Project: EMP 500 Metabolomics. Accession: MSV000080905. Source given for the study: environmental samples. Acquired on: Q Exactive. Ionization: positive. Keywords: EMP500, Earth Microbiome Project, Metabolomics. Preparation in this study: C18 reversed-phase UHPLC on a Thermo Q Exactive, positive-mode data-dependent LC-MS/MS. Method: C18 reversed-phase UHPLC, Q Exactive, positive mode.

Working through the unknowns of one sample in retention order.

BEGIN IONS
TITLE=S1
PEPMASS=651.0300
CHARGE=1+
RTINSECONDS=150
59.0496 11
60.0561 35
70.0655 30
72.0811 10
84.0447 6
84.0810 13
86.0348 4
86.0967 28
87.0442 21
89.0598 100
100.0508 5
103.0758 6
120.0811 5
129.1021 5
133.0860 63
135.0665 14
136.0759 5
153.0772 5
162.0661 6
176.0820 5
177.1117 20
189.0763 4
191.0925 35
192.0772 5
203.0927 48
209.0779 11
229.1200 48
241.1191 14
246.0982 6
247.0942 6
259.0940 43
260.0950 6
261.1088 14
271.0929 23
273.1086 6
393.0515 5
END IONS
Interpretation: Fragments with one fitting formula: 133.0860 C6H13O3+, 120.0811 C8H10N+, 103.0758 C5H11O2+, 89.0598 C4H9O2+, 87.0442 C4H7O2+, 86.0967 C5H12N+, 84.0810 C5H10N+, 84.0447 C4H6NO+, 72.0811 C4H10N+, 70.0655 C4H8N+, 59.0496 C3H7O+. Possible markers: 133.0860 (polyethylene glycol unit), 89.0598 (polyethylene glycol unit), 86.0967 (leucine or isoleucine immonium).

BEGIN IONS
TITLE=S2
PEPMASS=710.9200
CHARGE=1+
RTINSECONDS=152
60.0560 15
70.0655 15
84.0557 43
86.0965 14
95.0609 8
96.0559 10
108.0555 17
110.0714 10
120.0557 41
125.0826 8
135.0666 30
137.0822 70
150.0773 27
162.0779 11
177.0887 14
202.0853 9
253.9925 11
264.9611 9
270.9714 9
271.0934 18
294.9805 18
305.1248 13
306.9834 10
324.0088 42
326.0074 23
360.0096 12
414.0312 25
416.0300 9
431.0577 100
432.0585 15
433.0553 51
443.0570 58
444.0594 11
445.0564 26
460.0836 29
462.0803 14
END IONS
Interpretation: Fragments with one fitting formula: 108.0555 C5H6N3+, 95.0609 C5H7N2+, 86.0965 C5H12N+, 70.0655 C4H8N+. Possible markers: 70.0655 (proline immonium).

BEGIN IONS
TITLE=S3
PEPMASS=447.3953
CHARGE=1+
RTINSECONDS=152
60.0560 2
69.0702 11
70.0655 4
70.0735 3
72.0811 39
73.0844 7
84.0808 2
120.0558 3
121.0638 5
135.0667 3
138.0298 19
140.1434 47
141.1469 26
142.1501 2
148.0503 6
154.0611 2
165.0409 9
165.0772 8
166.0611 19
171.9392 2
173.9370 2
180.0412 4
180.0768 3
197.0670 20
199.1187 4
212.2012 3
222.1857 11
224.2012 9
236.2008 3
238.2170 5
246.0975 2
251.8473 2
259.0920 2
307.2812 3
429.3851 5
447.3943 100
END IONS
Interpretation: Neutral losses: H2O to 429.3851. Fragments with one fitting formula: 154.0611 C6H8N3O2+, 140.1434 C9H18N+, 72.0811 C4H10N+, 70.0655 C4H8N+, 69.0702 C5H9+.

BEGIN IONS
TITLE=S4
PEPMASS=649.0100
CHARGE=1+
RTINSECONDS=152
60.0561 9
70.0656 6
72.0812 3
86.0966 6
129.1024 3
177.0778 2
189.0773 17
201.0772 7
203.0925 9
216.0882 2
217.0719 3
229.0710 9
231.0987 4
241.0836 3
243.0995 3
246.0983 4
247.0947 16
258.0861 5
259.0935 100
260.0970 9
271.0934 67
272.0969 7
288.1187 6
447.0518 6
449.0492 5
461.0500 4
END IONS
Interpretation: Fragments with one fitting formula: 86.0966 C5H12N+, 70.0656 C4H8N+.

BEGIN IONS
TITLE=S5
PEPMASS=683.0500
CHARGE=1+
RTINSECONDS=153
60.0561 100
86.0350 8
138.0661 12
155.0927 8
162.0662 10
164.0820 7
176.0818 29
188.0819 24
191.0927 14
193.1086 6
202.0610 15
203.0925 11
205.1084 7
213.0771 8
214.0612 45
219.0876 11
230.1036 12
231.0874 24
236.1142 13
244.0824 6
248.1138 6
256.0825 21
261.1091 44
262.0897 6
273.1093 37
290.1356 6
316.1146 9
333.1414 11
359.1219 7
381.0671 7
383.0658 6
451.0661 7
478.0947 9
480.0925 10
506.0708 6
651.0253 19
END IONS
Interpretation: Neutral losses: CH4O to 651.0253. Fragments with one fitting formula: 155.0927 C6H11N4O+, 138.0661 C6H8N3O+.

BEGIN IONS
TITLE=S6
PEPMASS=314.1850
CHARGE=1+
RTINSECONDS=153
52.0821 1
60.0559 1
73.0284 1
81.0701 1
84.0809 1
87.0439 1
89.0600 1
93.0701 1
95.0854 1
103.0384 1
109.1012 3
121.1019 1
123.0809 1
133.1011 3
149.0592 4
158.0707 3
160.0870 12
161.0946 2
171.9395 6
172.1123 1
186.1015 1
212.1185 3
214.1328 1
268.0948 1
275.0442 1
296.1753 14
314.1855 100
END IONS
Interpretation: Neutral losses: H2O to 296.1753. Fragments with one fitting formula: 172.1123 C12H14N+, 158.0707 C9H8N3+, 133.1011 C10H13+, 121.1019 C9H13+, 109.1012 C8H13+, 103.0384 C4H7O3+, 95.0854 C7H11+, 93.0701 C7H9+, 89.0600 C4H9O2+, 87.0439 C4H7O2+, 84.0809 C5H10N+, 81.0701 C6H9+, 73.0284 C3H5O2+.

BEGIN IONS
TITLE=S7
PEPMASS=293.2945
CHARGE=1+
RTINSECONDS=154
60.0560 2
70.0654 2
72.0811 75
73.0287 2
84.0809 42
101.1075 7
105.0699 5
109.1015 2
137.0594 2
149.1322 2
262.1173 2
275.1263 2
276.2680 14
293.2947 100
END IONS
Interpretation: [M+H]+ of C19H36N2; best candidate, uncertain: CC(C)=CCCC(C)=CCCC(C)=CCNCCCCN. Estimated probability 0.65.
Fragment ions: m/z 72.0811 C4H10N+ | m/z 84.0809 C5H10N+ | m/z 101.1075 C5H13N2+ | m/z 105.0699 C8H9+ | m/z 276.2680 C19H34N+ (loss of NH3) | m/z 293.2947 C19H37N2+ (precursor)
Chance of each structure for C19H36N2 [M+H]+: 0.65 CC(C)=CCCC(C)=CCCC(C)=CCNCCCCN | 0.35 other

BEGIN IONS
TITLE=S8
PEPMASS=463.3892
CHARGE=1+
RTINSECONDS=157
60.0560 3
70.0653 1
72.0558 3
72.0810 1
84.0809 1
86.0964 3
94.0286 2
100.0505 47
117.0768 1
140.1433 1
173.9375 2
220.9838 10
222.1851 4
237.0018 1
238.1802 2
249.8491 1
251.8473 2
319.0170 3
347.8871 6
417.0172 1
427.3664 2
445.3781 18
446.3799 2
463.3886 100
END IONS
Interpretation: Neutral losses: H2O to 445.3781. Fragments with one fitting formula: 100.0505 C3H6N3O+, 86.0964 C5H12N+.

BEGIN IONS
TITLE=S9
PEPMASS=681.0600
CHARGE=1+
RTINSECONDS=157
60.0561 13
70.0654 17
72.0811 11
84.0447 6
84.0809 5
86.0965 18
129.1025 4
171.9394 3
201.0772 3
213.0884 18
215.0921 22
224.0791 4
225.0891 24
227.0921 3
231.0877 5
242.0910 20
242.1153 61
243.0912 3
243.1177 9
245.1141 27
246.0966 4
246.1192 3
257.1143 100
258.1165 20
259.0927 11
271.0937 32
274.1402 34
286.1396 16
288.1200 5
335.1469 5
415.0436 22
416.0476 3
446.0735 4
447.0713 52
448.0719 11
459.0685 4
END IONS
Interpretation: Fragments with one fitting formula: 86.0965 C5H12N+, 84.0809 C5H10N+, 84.0447 C4H6NO+, 72.0811 C4H10N+, 70.0654 C4H8N+. Possible markers: 86.0965 (leucine or isoleucine immonium), 70.0654 (proline immonium).

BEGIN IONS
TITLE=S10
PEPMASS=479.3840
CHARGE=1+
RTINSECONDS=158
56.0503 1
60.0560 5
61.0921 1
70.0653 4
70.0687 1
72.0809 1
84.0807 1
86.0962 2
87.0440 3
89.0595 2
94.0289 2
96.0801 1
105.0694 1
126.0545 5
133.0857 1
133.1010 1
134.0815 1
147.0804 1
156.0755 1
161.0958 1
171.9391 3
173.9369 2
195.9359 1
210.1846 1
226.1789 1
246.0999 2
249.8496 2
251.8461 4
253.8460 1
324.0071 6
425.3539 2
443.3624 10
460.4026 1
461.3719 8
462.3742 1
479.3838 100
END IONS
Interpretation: Tentative composition C28H51N2O4+. Estimated probability 0.83.
Fragment ions: m/z 56.0503 C3H6N+ | m/z 70.0653 C4H8N+ | m/z 72.0809 C4H10N+ | m/z 84.0807 C5H10N+ | m/z 86.0962 C5H12N+ | m/z 87.0440 C4H7O2+ | m/z 94.0289 C5H4NO+ | m/z 96.0801 C6H10N+ | m/z 105.0694 C8H9+ | m/z 126.0545 C6H8NO2+ | m/z 133.1010 C10H13+ | m/z 134.0815 C5H12NO3+ | m/z 147.0804 C10H11O+ | m/z 161.0958 C11H13O+ | m/z 210.1846 C13H24NO+ | m/z 226.1789 C13H24NO2+ | m/z 425.3539 C28H45N2O+ (loss of 3 H2O) | m/z 443.3624 C28H47N2O2+ (loss of 2 H2O) | m/z 461.3719 C28H49N2O3+ (loss of H2O) | m/z 479.3838 C28H51N2O4+ (precursor)
Chance of each structure for C28H50N2O4 [M+H]+: 0.20 OC12CCCCCCC3CCN4CCCC(O)(CCCCCCC5CCN(CCC1)C2O5)C4O3 | 0.12 CC(CCC(=O)NCCN(C)C)C1CCC2C3C(O)CC4CC(O)CCC4(C)C3CC(O)C12C | 0.05 Putrescine-CA, CC(CCC(=O)NCCCCN)C1CCC2C3C(O)CC4CC(O)CCC4(C)C3CC(O)C12C | 0.04 CC(CCC(=O)NCCCCN)C1CCC2C3C(O)C(O)C4CC(O)CCC4(C)C3CCC12C (in silico) | 0.59 other

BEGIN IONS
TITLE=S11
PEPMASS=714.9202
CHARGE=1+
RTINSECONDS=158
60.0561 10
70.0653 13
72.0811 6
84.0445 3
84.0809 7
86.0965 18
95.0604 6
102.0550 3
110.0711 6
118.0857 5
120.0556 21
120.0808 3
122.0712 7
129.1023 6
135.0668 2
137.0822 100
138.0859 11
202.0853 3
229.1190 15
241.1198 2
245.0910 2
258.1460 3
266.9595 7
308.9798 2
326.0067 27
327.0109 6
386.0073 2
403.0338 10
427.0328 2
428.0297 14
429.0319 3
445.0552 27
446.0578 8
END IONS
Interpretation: Fragments with one fitting formula: 129.1023 C6H13N2O+, 122.0712 C6H8N3+, 120.0556 C6H6N3+, 110.0711 C5H8N3+, 95.0604 C5H7N2+, 86.0965 C5H12N+, 84.0809 C5H10N+, 72.0811 C4H10N+, 70.0653 C4H8N+. Possible markers: 86.0965 (leucine or isoleucine immonium).

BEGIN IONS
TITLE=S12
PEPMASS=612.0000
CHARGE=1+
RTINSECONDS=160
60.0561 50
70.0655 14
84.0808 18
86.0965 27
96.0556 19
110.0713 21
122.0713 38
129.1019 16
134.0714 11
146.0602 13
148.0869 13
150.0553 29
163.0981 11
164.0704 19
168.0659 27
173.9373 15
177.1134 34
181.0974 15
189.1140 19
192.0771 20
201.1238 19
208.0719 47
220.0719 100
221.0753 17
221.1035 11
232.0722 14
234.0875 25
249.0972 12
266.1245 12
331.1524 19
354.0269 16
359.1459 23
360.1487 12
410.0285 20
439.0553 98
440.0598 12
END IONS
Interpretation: Fragments with one fitting formula: 168.0659 C8H10NO3+, 96.0556 C4H6N3+, 86.0965 C5H12N+, 84.0808 C5H10N+, 70.0655 C4H8N+. Possible markers: 86.0965 (leucine or isoleucine immonium), 84.0808 (lysine or pipecolate immonium).

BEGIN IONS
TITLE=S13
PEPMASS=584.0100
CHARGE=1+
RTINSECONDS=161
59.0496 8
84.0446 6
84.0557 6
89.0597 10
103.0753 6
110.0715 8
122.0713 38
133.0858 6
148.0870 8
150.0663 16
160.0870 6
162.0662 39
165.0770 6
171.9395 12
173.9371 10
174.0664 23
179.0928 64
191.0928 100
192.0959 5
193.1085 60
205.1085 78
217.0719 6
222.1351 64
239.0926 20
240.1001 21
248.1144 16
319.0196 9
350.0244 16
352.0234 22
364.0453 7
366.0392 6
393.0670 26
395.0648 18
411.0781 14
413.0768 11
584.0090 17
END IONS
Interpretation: Fragments with one fitting formula: 122.0713 C6H8N3+, 89.0597 C4H9O2+, 84.0446 C4H6NO+, 59.0496 C3H7O+.

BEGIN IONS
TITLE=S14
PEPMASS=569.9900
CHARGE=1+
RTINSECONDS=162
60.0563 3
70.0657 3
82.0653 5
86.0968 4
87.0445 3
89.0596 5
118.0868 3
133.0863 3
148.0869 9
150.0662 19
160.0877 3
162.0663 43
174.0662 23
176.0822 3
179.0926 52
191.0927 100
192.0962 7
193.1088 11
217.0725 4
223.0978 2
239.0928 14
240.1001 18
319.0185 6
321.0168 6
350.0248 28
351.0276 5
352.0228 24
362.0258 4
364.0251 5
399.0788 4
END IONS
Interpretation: Fragments with one fitting formula: 148.0869 C8H10N3+, 89.0596 C4H9O2+, 82.0653 C5H8N+.

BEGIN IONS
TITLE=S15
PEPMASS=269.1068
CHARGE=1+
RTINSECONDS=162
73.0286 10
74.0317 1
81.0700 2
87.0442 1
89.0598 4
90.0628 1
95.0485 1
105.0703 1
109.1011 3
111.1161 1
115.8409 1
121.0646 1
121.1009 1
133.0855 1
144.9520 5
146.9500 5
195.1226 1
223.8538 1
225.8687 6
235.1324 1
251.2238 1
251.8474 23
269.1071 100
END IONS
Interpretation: Fragments with one fitting formula: 109.1011 C8H13+, 89.0598 C4H9O2+, 81.0700 C6H9+, 73.0286 C3H5O2+. Possible markers: 89.0598 (polyethylene glycol unit).
